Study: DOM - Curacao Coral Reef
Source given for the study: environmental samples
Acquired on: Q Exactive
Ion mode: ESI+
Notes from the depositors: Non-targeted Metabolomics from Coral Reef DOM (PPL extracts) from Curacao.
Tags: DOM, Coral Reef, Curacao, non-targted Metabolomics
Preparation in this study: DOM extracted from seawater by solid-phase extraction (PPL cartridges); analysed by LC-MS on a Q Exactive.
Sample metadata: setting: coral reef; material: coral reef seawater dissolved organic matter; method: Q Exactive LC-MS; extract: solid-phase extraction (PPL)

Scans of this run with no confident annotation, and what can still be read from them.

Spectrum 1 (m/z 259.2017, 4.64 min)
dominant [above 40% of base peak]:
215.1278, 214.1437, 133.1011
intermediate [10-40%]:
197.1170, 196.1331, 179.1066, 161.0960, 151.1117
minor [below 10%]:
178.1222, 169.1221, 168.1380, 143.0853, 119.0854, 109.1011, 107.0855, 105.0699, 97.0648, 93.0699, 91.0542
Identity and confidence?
Neutral losses: C2H7N to 214.1437. Low-mass fragments fit 151.1117 C10H15O+.

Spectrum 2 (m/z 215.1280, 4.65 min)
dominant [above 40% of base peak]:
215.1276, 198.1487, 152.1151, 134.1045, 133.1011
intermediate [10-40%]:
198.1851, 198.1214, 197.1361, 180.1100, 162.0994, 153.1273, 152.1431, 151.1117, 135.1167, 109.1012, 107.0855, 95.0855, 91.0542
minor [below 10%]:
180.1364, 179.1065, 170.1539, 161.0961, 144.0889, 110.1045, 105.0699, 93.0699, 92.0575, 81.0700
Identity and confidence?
The ion is C11H19O4+. Another ion of the same compound would help confirm this. Much of the strong signal is not assigned to this ion.

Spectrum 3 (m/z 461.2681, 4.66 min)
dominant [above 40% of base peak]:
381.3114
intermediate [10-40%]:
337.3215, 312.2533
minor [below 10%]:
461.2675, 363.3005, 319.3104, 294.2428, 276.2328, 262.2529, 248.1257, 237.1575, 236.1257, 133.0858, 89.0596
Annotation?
Ion formula probably C22H41N2O6S+.
Annotated peaks: 294.2428 C18H32NO2+; 312.2533 C18H34NO3+; 319.3104 C21H39N2+; 337.3215 C21H41N2O+; 381.3114 C22H41N2O3+ loss of SO3; 461.2675 precursor
Chance of each structure for C22H40N2O6S [M+H]+: methyl 9-imidazol-1-yl-10-sulfooxyoctadecanoate, CCCCCCCCC(OS(=O)(=O)O)C(CCCCCCCC(=O)OC)n1ccnc1 17%; none of these 83%

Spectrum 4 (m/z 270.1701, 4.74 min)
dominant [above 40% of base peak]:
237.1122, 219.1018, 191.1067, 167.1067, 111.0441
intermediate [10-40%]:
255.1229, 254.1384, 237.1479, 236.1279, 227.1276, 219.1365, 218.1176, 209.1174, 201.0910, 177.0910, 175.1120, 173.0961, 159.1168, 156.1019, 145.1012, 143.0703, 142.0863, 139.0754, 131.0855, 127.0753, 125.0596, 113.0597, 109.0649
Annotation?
Ion formula probably C14H24NO4+. Another ion of the same compound would help confirm this.
Annotated peaks: 109.0649 C7H9O+; 111.0441 C6H7O2+; 113.0597 C6H9O2+; 125.0596 C7H9O2+; 127.0753 C7H11O2+; 131.0855 C10H11+; 139.0754 C8H11O2+; 142.0863 C7H12NO2+; 143.0703 C7H11O3+; 145.1012 C11H13+; 156.1019 C8H14NO2+; 159.1168 C12H15+; 167.1067 C10H15O2+; 173.0961 C12H13O+ loss of C2H11NO3; 175.1120 C12H15O+ loss of C2H9NO3; 177.0910 C11H13O2+ loss of C3H11NO2; 191.1067 C12H15O2+ loss of C2H9NO2; 209.1174 C12H17O3+ loss of C2H7NO; 218.1176 C13H16NO2+ loss of CH8O2; 227.1276 C12H19O4+ loss of C2H5N; 236.1279 C13H18NO3+ loss of CH6O; 254.1384 C13H20NO4+ loss of CH4

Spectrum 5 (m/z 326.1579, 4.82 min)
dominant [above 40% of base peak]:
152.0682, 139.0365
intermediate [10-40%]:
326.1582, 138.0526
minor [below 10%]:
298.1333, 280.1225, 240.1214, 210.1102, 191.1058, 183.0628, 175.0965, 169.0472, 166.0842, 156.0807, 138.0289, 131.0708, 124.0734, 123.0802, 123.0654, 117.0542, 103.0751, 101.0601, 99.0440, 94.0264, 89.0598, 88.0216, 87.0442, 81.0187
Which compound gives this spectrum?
Ion formula probably C14H25NNaO6+. Another ion of the same compound would help confirm this.
Annotated peaks: 94.0264 C3H5NNaO+; 123.0654 C4H11O4+; 124.0734 C5H11NNaO+; 138.0526 C5H9NNaO2+; 139.0365 C5H8NaO3+; 152.0682 C6H11NNaO2+; 326.1582 precursor

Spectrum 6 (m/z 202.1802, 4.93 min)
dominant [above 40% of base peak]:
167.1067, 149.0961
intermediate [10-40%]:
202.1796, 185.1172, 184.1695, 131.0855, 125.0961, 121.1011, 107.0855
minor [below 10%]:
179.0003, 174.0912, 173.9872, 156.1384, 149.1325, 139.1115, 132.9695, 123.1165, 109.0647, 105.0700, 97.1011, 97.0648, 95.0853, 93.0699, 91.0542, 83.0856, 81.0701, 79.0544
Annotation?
The ion is C11H24NO2+.

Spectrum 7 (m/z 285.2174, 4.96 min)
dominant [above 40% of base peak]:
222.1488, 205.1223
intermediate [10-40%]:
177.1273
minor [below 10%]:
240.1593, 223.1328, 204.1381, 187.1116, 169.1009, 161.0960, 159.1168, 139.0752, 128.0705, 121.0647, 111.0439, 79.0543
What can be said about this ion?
Low-mass fragments fit 121.0647 C8H9O+. Candidate ion formulas, none certain: C15H29N2O3+ (66% of fragment height).

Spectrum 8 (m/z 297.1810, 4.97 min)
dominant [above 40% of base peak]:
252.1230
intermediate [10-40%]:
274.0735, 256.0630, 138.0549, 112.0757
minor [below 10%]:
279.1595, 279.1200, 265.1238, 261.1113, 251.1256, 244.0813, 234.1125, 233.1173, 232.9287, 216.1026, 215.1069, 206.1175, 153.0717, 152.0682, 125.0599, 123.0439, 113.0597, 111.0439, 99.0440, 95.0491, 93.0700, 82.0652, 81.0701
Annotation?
Ion formula probably C15H25N2O4+.
Annotated peaks: 112.0757 C6H10NO+; 138.0549 C7H8NO2+; 206.1175 C12H16NO2+ loss of C3H9NO2; 234.1125 C13H16NO3+ loss of C2H9NO; 252.1230 C13H18NO4+ loss of C2H7N

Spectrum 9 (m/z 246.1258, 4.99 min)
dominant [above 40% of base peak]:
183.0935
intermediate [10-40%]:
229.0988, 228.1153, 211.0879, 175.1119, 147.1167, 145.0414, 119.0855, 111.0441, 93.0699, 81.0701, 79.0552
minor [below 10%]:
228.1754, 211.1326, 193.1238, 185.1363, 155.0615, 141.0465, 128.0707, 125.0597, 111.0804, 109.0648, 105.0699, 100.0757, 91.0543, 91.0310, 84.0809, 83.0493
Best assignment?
Ion formula probably C12H21ClNO2+.
Annotated peaks: 81.0701 C6H9+; 83.0493 C5H7O+; 84.0809 C5H10N+; 91.0310 C4H8Cl+; 91.0543 C7H7+; 93.0699 C7H9+; 100.0757 C5H10NO+; 105.0699 C8H9+; 109.0648 C7H9O+; 111.0441 C6H7O2+; 111.0804 C7H11O+; 119.0855 C9H11+; 125.0597 C7H9O2+; 141.0465 C8H10Cl+; 145.0414 C7H10ClO+; 147.1167 C11H15+ loss of CH6ClNO2; 183.0935 C11H16Cl+ loss of CH5NO2; 211.0879 C12H16ClO+ loss of H2O + NH3; 228.1153 C12H19ClNO+ loss of H2O; 229.0988 C12H18ClO2+ loss of NH3

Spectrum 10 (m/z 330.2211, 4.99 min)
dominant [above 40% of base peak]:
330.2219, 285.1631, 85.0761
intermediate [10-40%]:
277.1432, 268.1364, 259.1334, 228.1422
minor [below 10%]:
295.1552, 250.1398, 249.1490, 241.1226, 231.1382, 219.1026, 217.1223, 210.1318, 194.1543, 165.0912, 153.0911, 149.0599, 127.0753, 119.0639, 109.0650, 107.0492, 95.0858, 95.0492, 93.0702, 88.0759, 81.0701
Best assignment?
Neutral losses: C2H7N to 285.1631. Low-mass fragments fit 85.0761 C4H9N2+. Candidate ion formulas, none certain: C16H32N3O2S+ (64% of fragment height).

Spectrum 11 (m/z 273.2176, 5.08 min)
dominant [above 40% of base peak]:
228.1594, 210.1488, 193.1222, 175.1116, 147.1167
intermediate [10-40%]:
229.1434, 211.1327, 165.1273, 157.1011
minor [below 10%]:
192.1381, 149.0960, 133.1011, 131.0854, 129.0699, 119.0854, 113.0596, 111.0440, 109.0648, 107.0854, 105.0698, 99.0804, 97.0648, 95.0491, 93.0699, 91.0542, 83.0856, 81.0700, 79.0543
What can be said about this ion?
Neutral losses: C2H7N to 228.1594. Low-mass fragments fit 165.1273 C11H17O+.

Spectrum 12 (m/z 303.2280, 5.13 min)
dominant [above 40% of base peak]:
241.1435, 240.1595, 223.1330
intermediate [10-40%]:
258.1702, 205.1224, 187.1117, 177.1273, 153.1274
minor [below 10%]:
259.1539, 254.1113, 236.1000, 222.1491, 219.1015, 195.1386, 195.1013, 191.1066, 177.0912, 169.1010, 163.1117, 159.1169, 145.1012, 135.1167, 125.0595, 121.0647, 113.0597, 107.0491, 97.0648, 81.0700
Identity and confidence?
Neutral losses: C2H7N to 258.1702. Low-mass fragments fit 153.1274 C10H17O+.

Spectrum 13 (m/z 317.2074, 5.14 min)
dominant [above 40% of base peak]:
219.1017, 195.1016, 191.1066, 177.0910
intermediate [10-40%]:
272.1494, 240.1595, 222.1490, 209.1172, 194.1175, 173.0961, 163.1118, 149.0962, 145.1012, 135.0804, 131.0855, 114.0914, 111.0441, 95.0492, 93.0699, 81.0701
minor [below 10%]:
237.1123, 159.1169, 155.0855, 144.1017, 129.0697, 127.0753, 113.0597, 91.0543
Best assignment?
Ion formula probably C15H29N2O5+. This spectrum alone may not be enough to confirm it.
Annotated peaks: 81.0701 C6H9+; 91.0543 C7H7+; 93.0699 C7H9+; 95.0492 C6H7O+; 111.0441 C6H7O2+; 113.0597 C6H9O2+; 114.0914 C6H12NO+; 127.0753 C7H11O2+; 129.0697 C10H9+; 131.0855 C10H11+; 135.0804 C9H11O+; 144.1017 C7H14NO2+; 145.1012 C11H13+; 149.0962 C10H13O+; 155.0855 C12H11+; 159.1169 C12H15+; 163.1118 C11H15O+; 173.0961 C12H13O+; 191.1066 C12H15O2+; 209.1172 C12H17O3+; 222.1490 C13H20NO2+ loss of C2H9NO3; 240.1595 C13H22NO3+ loss of C2H7NO2; 272.1494 C13H22NO5+ loss of C2H7N
Chance of each structure for C15H28N2O5 [M+H]+: 9-[[(5S)-5-amino-5-carboxypentyl]amino]-9-oxononanoic acid, NC(CCCCNC(=O)CCCCCCCC(=O)O)C(=O)O 16%; 9-[[(1S)-5-amino-1-carboxypentyl]amino]-9-oxononanoic acid, NCCCCC(NC(=O)CCCCCCCC(=O)O)C(=O)O (in silico) 5%; none of these 79%

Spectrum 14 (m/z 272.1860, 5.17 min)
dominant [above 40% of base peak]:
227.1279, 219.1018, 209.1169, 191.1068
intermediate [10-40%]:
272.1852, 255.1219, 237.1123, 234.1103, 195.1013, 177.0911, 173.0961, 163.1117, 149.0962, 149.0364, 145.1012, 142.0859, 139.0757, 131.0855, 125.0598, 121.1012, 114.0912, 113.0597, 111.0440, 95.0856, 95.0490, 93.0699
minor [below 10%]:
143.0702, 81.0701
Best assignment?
Ion formula probably C14H26NO4+.
Annotated peaks: 81.0701 C6H9+; 93.0699 C7H9+; 95.0490 C6H7O+; 95.0856 C7H11+; 111.0440 C6H7O2+; 113.0597 C6H9O2+; 114.0912 C6H12NO+; 125.0598 C7H9O2+; 131.0855 C10H11+; 139.0757 C8H11O2+; 142.0859 C7H12NO2+; 143.0702 C7H11O3+; 145.1012 C11H13+; 149.0962 C10H13O+; 163.1117 C11H15O+; 173.0961 C12H13O+ loss of C2H13NO3; 177.0911 C11H13O2+ loss of C3H13NO2; 191.1068 C12H15O2+ loss of C2H11NO2; 195.1013 C11H15O3+ loss of C3H11NO; 209.1169 C12H17O3+ loss of C2H9NO; 227.1279 C12H19O4+ loss of C2H7N; 272.1852 precursor

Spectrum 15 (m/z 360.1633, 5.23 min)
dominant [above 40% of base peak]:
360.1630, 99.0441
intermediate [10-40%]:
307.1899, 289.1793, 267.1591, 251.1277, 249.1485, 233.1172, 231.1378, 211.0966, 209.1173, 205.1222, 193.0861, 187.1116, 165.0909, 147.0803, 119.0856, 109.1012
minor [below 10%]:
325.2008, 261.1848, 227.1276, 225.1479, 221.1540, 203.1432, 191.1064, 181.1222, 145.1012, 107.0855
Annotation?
Low-mass fragments fit 145.1012 C11H13+, 119.0856 C9H11+, 109.1012 C8H13+, 99.0441 C5H7O2+.
